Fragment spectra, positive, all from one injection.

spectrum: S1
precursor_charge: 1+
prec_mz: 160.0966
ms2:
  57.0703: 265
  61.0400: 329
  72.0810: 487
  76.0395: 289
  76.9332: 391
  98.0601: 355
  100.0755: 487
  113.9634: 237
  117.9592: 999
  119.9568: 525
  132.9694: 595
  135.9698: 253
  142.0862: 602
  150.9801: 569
Composition C7H14NO3+; not identified further. A better scan would help confirm this. Much of the strong signal is not assigned to this ion. RT 7.7 min.

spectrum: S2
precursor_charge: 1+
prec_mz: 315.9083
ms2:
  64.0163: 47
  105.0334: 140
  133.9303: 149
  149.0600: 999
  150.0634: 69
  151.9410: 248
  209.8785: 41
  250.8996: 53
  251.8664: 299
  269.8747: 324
Reads as inorganic or metal-containing ion. (p = 0.80). RT 8.0 min.

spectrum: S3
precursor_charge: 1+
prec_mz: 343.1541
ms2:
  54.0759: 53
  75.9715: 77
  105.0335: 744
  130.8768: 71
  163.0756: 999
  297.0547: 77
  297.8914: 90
[M+H]+ of C20H22O5; best candidate, uncertain: Di(propylene glycol) dibenzoate, CC(COCC(C)OC(=O)c1ccccc1)OC(=O)c1ccccc1. (p = 0.57). RT 8.1 min.
Candidates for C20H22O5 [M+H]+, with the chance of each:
Di(propylene glycol) dibenzoate, CC(COCC(C)OC(=O)c1ccccc1)OC(=O)c1ccccc1, p=0.57
3-(3-benzoyloxypropoxy)propyl benzoate, O=C(OCCCOCCCOC(=O)c1ccccc1)c1ccccc1, p=0.17
2-(2-benzoyloxypropoxy)propyl benzoate, CC(COC(=O)c1ccccc1)OCC(C)OC(=O)c1ccccc1, p=0.11
3-(2-benzoyloxypropoxy)propyl benzoate, CC(COCCCOC(=O)c1ccccc1)OC(=O)c1ccccc1, p=0.08
none of these, p=0.07
Peak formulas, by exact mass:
163.0756 = C10H11O2+
105.0335 = C7H5O+

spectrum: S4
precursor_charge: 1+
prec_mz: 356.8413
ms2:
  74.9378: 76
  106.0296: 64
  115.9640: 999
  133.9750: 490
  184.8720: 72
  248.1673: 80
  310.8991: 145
Reads as inorganic or metal-containing ion. (p = 0.80). RT 8.1 min.

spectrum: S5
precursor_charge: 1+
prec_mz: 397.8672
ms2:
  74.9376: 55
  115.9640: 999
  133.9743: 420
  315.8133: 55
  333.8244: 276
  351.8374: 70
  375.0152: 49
Reads as inorganic or metal-containing ion. (p = 0.80). RT 8.1 min.

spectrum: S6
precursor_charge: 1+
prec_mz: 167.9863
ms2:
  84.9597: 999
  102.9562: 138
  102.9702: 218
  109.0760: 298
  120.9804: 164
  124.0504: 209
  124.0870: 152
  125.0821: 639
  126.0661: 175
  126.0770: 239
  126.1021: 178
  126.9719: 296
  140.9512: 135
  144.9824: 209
Unassigned. RT 8.4 min.

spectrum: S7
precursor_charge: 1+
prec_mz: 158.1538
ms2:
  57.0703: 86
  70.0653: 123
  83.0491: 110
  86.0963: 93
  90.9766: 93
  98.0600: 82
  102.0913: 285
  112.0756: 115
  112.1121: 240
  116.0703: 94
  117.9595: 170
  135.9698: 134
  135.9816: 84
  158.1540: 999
C9H20NO+; most likely C9H19NO as [M+H]+. No structure assigned. (p = 0.90). RT 8.9 min.
Peak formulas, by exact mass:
158.1540 = C9H20NO+ (precursor)
112.1121 = C7H14N+ (loss of C2H6O)
102.0913 = C5H12NO+ (loss of C4H8)
86.0963 = C5H12N+ (loss of C4H8O)
83.0491 = C5H7O+ (loss of C4H13N)
70.0653 = C4H8N+ (loss of C5H12O)
57.0703 = C4H9+

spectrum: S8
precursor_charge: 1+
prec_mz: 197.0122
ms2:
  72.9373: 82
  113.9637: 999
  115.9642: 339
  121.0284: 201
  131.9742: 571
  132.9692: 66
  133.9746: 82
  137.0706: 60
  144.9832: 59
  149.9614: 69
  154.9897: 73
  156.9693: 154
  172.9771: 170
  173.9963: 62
Reads as inorganic or metal-containing ion. (p = 0.80). RT 8.9 min.

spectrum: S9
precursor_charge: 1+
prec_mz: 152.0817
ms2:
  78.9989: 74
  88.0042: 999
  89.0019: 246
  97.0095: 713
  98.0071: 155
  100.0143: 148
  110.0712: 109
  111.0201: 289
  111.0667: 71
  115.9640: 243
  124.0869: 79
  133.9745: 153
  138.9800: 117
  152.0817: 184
Tentative composition C7H10N3O+. May be an in-source fragment. Much of the strong signal is not assigned to this ion. RT 9.1 min.

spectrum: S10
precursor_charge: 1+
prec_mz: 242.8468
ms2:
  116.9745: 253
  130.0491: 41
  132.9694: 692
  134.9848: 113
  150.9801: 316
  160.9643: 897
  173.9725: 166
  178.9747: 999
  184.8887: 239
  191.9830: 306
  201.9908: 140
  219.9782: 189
Reads as inorganic or metal-containing ion. (p = 0.80). RT 9.1 min.

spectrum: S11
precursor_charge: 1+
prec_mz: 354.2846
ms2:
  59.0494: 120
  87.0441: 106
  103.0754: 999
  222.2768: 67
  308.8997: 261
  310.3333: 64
C17H40NO6+; most likely C17H36O6 as [M+NH4]+. No structure assigned. (p = 0.83). RT 9.2 min.
Candidates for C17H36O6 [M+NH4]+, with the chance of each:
CCCCCCOCCOCCOCCOCCOCCOC, p=0.15
none of these, p=0.85
Peak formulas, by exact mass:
103.0754 = C5H11O2+
87.0441 = C4H7O2+
59.0494 = C3H7O+

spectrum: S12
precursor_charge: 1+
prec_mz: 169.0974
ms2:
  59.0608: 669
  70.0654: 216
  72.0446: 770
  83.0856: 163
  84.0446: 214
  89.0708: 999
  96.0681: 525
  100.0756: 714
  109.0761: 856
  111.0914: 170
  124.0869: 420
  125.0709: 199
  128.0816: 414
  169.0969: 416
C8H13N2O2+; most likely C8H12N2O2 as [M+H]+. No structure assigned. (p = 0.78). RT 9.2 min.
Candidates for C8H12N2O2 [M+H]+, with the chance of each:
N-(3-aminopropyl)furan-2-carboxamide, NCCCNC(=O)c1ccco1, p=0.26
none of these, p=0.74
Peak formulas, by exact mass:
169.0969 = C8H13N2O2+ (precursor)
125.0709 = C6H9N2O+ (loss of C2H4O)
111.0914 = C6H11N2+ (loss of C2H2O2)
109.0761 = C6H9N2+ (loss of C2H4O2)
100.0756 = C5H10NO+ (loss of C3H3NO)
89.0708 = C3H9N2O+ (loss of C5H4O)
84.0446 = C4H6NO+ (loss of C4H7NO)
83.0856 = C6H11+ (loss of C2H2N2O2)
72.0446 = C3H6NO+ (loss of C5H7NO)
70.0654 = C4H8N+ (loss of C4H5NO2)
59.0608 = C2H7N2+

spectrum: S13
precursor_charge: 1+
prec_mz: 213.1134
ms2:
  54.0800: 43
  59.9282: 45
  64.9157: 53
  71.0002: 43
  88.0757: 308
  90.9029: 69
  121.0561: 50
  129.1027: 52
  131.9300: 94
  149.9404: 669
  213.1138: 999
Reads as inorganic or metal-containing ion. A better scan would help confirm this. (p = 0.78). RT 9.3 min.

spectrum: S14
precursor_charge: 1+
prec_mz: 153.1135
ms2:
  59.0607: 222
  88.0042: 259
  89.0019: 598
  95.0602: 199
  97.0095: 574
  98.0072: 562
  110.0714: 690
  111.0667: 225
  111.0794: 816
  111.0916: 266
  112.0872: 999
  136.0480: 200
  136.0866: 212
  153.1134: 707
Tentative composition C7H13N4+. (p = 0.89). RT 9.7 min.
Peak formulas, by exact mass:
153.1134 = C7H13N4+ (precursor)
136.0866 = C7H10N3+ (loss of NH3)
112.0872 = C5H10N3+ (loss of C2H3N)
111.0916 = C6H11N2+ (loss of CH2N2)
111.0667 = C4H7N4+ (loss of C3H6)
110.0714 = C5H8N3+ (loss of C2H5N)
95.0602 = C5H7N2+ (loss of C2H6N2)
59.0607 = C2H7N2+ (loss of C5H6N2)

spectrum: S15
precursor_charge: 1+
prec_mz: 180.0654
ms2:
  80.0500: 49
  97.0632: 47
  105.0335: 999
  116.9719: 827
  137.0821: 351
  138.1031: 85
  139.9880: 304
Composition C9H10NO3+; not identified further. Much of the strong signal is not assigned to this ion. RT 9.8 min.

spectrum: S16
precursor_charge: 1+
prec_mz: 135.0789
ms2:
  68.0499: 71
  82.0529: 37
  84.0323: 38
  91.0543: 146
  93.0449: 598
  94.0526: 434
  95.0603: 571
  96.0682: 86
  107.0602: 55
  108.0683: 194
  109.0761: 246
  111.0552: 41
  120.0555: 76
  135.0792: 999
Neutral losses: HCN to 108.0683. Low-mass fragments fit 120.0555 C6H6N3+, 107.0602 C6H7N2+, 95.0603 C5H7N2+, 93.0449 C5H5N2+, 91.0543 C7H7+, 68.0499 C4H6N+. Commonly read as 91.0543 (benzyl or tropylium), though other structures fit. RT 9.9 min.

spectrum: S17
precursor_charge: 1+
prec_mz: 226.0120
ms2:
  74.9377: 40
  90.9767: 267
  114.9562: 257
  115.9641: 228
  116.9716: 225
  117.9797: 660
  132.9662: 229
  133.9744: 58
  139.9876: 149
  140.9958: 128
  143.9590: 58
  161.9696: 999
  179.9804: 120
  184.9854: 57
Reads as inorganic or metal-containing ion. (p = 0.80). RT 9.9 min.

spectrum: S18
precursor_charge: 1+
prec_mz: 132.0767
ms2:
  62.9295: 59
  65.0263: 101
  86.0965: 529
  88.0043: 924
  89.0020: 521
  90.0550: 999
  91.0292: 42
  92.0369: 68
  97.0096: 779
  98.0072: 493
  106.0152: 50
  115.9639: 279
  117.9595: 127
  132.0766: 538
[M+H]+ of C4H9N3O2; probably Creatine, CN(CC(=O)O)C(=N)N or a near isomer. Much of the strong signal is not assigned to this ion. RT 10.1 min.

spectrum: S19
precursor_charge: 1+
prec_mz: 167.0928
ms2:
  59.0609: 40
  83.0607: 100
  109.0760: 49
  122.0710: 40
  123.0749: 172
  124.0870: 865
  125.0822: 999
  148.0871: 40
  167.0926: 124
C7H11N4O+; most likely C7H10N4O as [M+H]+. No structure assigned. (p = 0.89). RT 10.3 min.
Candidates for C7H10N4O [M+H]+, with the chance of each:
N-(2-amino-6-methylpyrimidin-4-yl)acetamide, CC(=O)Nc1cc(C)nc(N)n1, p=0.29
CC(=O)Nc1nc(C)nc(C)n1 (in silico), p=0.05
none of these, p=0.66
Peak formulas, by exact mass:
167.0926 = C7H11N4O+ (precursor)
125.0822 = C5H9N4+ (loss of C2H2O)
124.0870 = C6H10N3+ (loss of HNCO)
122.0710 = C6H8N3+ (loss of CH3NO)
109.0760 = C6H9N2+ (loss of CH2N2O)
83.0607 = C4H7N2+ (loss of C3H4N2O)
59.0609 = C2H7N2+

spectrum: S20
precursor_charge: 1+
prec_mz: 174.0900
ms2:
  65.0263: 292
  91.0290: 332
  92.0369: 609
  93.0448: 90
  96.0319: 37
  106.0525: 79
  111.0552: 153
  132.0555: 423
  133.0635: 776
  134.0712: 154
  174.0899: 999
Low-mass fragments fit 134.0712 C7H8N3+, 132.0555 C7H6N3+. RT 10.5 min.

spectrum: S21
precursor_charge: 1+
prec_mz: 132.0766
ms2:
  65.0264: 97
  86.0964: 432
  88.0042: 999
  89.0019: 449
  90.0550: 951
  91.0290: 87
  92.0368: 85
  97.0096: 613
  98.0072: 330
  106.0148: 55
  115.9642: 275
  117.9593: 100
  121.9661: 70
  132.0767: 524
Composition C4H10N3O2+; not identified further. Much of the strong signal is not assigned to this ion. RT 10.6 min.

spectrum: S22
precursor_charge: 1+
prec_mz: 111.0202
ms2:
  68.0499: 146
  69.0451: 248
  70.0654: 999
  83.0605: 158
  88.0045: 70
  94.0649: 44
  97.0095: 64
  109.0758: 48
Not annotated. RT 10.8 min.

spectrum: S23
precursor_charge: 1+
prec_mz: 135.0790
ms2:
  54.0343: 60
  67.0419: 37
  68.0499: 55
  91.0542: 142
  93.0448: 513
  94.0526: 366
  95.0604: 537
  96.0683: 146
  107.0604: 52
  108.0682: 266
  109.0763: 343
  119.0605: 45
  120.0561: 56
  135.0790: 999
Neutral losses: HCN to 108.0682. Low-mass fragments fit 119.0605 C7H7N2+, 107.0604 C6H7N2+, 95.0604 C5H7N2+, 93.0448 C5H5N2+, 91.0542 C7H7+, 68.0499 C4H6N+. Commonly read as 91.0542 (benzyl or tropylium), though other structures fit. RT 11.0 min.

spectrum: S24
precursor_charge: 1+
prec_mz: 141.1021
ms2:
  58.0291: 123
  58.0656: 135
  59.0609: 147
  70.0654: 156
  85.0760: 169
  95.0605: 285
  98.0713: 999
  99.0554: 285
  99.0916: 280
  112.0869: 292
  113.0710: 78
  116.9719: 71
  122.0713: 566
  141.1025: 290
Tentative composition C7H13N2O+. RT 11.0 min.

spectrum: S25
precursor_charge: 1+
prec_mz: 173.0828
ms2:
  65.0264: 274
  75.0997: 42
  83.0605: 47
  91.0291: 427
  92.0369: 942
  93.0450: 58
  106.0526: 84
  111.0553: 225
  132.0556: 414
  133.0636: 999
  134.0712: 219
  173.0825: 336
Candidate ion formulas, none certain: C9H9N4+ 0.53. Top candidate: [M+H]+ of C9H8N4. If C9H9N4+: peaks explained: 134.0712 C7H8N3+, 132.0556 C7H6N3+, 93.0450 C5H5N2+, 91.0291 C5H3N2+. RT 11.4 min.

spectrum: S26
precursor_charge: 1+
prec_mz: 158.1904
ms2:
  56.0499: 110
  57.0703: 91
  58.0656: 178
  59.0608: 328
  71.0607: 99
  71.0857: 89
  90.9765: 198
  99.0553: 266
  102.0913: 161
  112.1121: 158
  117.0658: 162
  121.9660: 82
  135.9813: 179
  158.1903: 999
C10H24N+; most likely C10H23N as [M+H]+. No structure assigned. RT 11.7 min.

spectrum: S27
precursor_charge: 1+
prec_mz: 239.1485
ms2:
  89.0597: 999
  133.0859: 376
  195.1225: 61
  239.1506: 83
Likely pentaethylene glycol, OCCOCCOCCOCCOCCO (C10H22O6, [M+H]+). (p = 0.90). RT 11.7 min.
Candidates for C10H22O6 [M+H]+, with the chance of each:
pentaethylene glycol, OCCOCCOCCOCCOCCO, p=0.90
none of these, p=0.10
Peak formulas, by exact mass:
239.1506 = C10H23O6+ (precursor)
195.1225 = C8H19O5+ (loss of C2H4O)
133.0859 = C6H13O3+ (piece *CCOCCOCCO)
89.0597 = C4H9O2+ (piece *CCOCCO)

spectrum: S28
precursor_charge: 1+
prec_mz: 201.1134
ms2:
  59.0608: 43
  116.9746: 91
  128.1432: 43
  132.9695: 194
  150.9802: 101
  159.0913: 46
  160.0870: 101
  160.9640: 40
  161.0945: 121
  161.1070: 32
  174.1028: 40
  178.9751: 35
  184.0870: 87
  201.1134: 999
Tentative composition C11H13N4+. The call may need more than this one scan. RT 11.7 min.

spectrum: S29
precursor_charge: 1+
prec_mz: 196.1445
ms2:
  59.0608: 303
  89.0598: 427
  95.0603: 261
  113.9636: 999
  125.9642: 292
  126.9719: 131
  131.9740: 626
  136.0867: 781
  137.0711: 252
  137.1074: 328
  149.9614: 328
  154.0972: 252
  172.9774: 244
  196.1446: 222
Tentative composition C10H18N3O+. A better scan would help confirm this. RT 11.8 min.

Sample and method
Source: Homo sapiens
Instrument: Q Exactive
Method: C18 RP-UHPLC, positive mode, Q Exactive
Material: urine
Study: IIN - Seed Urine Data
Repository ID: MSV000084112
